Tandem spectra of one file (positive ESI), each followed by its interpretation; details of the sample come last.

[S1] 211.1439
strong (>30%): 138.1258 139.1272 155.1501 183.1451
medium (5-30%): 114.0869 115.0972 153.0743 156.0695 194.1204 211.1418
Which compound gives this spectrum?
Best ion formula, uncertain: C11H19N2O2+. Much of the strong signal is not assigned to this ion. Observed at 450 s.

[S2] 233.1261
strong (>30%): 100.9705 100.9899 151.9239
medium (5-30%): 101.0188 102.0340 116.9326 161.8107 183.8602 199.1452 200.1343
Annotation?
Best ion formula, uncertain: C11H18N2NaO2+. This ion alone may not settle the call. Much of the strong signal is not assigned to this ion. Observed at 450 s.

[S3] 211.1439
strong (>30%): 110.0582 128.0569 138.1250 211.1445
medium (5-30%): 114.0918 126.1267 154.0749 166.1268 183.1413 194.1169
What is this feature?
Precursor loses NH3 to 194.1169. Best ion formula, uncertain: C11H19N2O2+. Observed at 453 s.

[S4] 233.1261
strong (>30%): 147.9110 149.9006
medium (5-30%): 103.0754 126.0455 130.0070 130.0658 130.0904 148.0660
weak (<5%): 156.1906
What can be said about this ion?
Best ion formula, uncertain: C11H18N2NaO2+. This ion alone may not settle the call. Much of the strong signal is not assigned to this ion. Observed at 453 s.

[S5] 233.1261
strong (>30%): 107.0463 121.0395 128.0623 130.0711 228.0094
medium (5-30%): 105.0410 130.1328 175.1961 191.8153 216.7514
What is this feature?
Tentatively Cyclo(proline-leucine), CC(C)CC1NC(=O)C2CCCN2C1=O or a related isomer (C11H18N2O2, [M+Na]+). This ion alone may not settle the call. Observed at 456 s.

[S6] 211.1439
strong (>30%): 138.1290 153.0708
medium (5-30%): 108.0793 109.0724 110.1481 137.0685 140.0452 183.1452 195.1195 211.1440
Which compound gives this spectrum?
Tentatively Cyclo(proline-leucine), CC(C)CC1NC(=O)C2CCCN2C1=O or a related isomer (C11H18N2O2, [M+H]+). Observed at 459 s.

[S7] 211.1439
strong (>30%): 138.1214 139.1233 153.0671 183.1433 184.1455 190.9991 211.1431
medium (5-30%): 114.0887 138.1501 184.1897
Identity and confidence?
The ion is C11H19N2O2+. A better scan would help confirm this. Much of the strong signal is not assigned to this ion. Observed at 462 s.

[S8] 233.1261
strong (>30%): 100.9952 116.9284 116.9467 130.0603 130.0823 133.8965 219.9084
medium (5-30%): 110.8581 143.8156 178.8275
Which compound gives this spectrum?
Best ion formula, uncertain: C11H18N2NaO2+. This ion alone may not settle the call. Much of the strong signal is not assigned to this ion. Observed at 462 s.

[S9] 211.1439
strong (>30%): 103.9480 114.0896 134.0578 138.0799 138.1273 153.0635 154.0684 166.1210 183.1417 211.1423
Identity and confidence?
Precursor loses CH3NO to 166.1210. The ion is C11H19N2O2+. Much of the strong signal is not assigned to this ion. Observed at 464 s.

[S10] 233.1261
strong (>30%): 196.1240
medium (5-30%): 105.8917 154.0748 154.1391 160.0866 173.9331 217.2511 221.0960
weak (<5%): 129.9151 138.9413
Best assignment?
The ion is C11H18N2NaO2+. This ion alone may not settle the call. Much of the strong signal is not assigned to this ion. Observed at 465 s.

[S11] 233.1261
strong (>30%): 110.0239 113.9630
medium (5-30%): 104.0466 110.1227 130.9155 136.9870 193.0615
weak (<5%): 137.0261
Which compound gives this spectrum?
Likely Cyclo(proline-leucine), CC(C)CC1NC(=O)C2CCCN2C1=O or a close isomer (C11H18N2O2, [M+Na]+). This ion alone may not settle the call. Observed at 468 s.

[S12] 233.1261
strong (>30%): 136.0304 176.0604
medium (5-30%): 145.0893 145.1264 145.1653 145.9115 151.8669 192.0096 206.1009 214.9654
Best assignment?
The ion is C11H18N2NaO2+. This ion alone may not settle the call. Much of the strong signal is not assigned to this ion. Observed at 471 s.

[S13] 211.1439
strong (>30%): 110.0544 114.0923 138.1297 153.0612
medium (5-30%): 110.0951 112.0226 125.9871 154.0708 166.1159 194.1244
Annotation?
Fragments: 114.0923 C6H12NO+, 110.0951 C7H12N+. Tentatively Cyclo(proline-leucine), CC(C)CC1NC(=O)C2CCCN2C1=O or a related isomer (C11H18N2O2, [M+H]+). Much of the strong signal is not assigned to this ion. Observed at 473 s.

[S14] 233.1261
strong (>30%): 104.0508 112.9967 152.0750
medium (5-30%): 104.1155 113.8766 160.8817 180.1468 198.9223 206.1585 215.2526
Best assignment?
The ion is C11H18N2NaO2+. This ion alone may not settle the call. Much of the strong signal is not assigned to this ion. Observed at 474 s.

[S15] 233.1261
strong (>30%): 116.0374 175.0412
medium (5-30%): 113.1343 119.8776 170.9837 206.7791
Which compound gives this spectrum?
The ion is C11H18N2NaO2+. This ion alone may not settle the call. Much of the strong signal is not assigned to this ion. Observed at 477 s.

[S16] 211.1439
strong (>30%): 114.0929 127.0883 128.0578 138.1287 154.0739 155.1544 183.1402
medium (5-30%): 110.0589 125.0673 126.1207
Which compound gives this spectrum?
Assigned ions: 155.1544 C9H19N2+, 138.1287 C9H16N+, 114.0929 C6H12NO+. Tentatively Cyclo(proline-leucine), CC(C)CC1NC(=O)C2CCCN2C1=O or a related isomer (C11H18N2O2, [M+H]+). Observed at 480 s.
Possible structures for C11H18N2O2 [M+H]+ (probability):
- Cyclo(proline-leucine), CC(C)CC1NC(=O)C2CCCN2C1=O, p=0.62
- other, p=0.38

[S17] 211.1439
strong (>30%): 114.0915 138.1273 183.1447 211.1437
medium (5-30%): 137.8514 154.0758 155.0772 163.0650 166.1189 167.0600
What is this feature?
Peaks explained: 138.1273 C9H16N+, 114.0915 C6H12NO+. Cyclo(proline-leucine), CC(C)CC1NC(=O)C2CCCN2C1=O or a close isomer (C11H18N2O2, [M+H]+). Observed at 482 s.

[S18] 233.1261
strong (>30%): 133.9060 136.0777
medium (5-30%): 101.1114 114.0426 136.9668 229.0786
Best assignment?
The ion is C11H18N2NaO2+. This ion alone may not settle the call. Much of the strong signal is not assigned to this ion. Observed at 483 s.

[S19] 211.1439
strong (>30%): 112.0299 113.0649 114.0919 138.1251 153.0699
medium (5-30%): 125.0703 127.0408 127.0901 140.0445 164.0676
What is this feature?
Peaks explained: 125.0703 C6H9N2O+, 114.0919 C6H12NO+. Best ion formula, uncertain: C11H19N2O2+. Much of the strong signal is not assigned to this ion. Observed at 485 s.

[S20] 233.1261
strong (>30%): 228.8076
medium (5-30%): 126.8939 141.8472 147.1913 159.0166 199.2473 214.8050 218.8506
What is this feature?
Best ion formula, uncertain: C11H18N2NaO2+. This ion alone may not settle the call. Much of the strong signal is not assigned to this ion. Observed at 485 s.

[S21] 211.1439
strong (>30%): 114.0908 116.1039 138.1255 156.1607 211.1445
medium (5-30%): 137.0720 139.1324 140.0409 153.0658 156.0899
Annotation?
Tentatively Cyclo(proline-leucine), CC(C)CC1NC(=O)C2CCCN2C1=O or a related isomer (C11H18N2O2, [M+H]+). Observed at 488 s.

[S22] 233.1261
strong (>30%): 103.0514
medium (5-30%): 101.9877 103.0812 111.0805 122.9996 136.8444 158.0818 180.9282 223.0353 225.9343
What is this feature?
Tentatively Cyclo(proline-leucine), CC(C)CC1NC(=O)C2CCCN2C1=O or a related isomer (C11H18N2O2, [M+Na]+). This ion alone may not settle the call. Observed at 488 s.

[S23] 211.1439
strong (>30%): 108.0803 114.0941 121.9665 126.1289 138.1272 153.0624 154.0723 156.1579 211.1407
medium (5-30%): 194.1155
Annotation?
Best ion formula, uncertain: C11H19N2O2+. Observed at 490 s.

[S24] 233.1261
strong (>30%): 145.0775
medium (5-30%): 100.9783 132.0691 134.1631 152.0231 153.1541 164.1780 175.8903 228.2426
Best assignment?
Best ion formula, uncertain: C11H18N2NaO2+. This ion alone may not settle the call. Observed at 491 s.

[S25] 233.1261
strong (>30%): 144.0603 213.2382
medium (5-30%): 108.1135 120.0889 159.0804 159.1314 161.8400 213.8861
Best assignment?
Best ion formula, uncertain: C11H18N2NaO2+. This ion alone may not settle the call. Much of the strong signal is not assigned to this ion. Observed at 493 s.

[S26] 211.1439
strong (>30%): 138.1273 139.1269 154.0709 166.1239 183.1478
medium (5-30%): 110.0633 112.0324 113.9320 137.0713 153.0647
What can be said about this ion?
Precursor loses CO to 183.1478, CH3NO to 166.1239. The ion is C11H19N2O2+. Observed at 499 s.

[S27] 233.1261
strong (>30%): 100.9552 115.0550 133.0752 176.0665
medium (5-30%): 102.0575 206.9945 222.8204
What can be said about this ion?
Tentatively Cyclo(proline-leucine), CC(C)CC1NC(=O)C2CCCN2C1=O or a related isomer (C11H18N2O2, [M+Na]+). This ion alone may not settle the call. Observed at 499 s.

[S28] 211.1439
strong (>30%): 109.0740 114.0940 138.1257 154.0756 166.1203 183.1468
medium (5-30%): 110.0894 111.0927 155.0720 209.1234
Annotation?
The ion is C11H19N2O2+. Much of the strong signal is not assigned to this ion. Observed at 502 s.

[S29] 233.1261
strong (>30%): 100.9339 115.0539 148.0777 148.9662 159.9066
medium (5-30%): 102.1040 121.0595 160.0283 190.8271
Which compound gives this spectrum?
The ion is C11H18N2NaO2+. This ion alone may not settle the call. Much of the strong signal is not assigned to this ion. Observed at 502 s.

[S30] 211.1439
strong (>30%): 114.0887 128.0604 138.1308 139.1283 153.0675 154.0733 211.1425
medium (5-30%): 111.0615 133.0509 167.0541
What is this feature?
Best ion formula, uncertain: C11H19N2O2+. Much of the strong signal is not assigned to this ion. Observed at 508 s.

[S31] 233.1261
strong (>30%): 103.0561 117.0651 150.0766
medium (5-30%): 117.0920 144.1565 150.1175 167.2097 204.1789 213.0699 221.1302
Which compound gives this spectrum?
Best ion formula, uncertain: C11H18N2NaO2+. This ion alone may not settle the call. Observed at 508 s.

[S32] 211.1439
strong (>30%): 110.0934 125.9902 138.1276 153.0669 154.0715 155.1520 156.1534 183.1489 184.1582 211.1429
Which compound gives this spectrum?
Precursor loses CO to 183.1489. Tentatively Cyclo(proline-leucine), CC(C)CC1NC(=O)C2CCCN2C1=O or a related isomer (C11H18N2O2, [M+H]+). Much of the strong signal is not assigned to this ion. Observed at 511 s.

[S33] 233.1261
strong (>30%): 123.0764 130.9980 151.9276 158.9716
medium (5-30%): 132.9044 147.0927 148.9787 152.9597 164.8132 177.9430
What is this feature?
Best ion formula, uncertain: C11H18N2NaO2+. This ion alone may not settle the call. Much of the strong signal is not assigned to this ion. Observed at 511 s.

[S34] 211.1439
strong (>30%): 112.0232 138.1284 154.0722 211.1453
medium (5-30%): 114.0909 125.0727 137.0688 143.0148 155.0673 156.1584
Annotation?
Tentatively Cyclo(proline-leucine), CC(C)CC1NC(=O)C2CCCN2C1=O or a related isomer (C11H18N2O2, [M+H]+). Observed at 514 s.
Possible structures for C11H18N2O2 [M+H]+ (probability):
- Cyclo(proline-leucine), CC(C)CC1NC(=O)C2CCCN2C1=O, p=0.66
- other, p=0.34

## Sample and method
Species: Salinispora
MS platform: 6520 Quadrupole Time-of-Flight LC/MS
Study: Molecular networking and pattern-based genome mining improves discovery of biosynthetic gene clusters and their products from Salinispora
Accession: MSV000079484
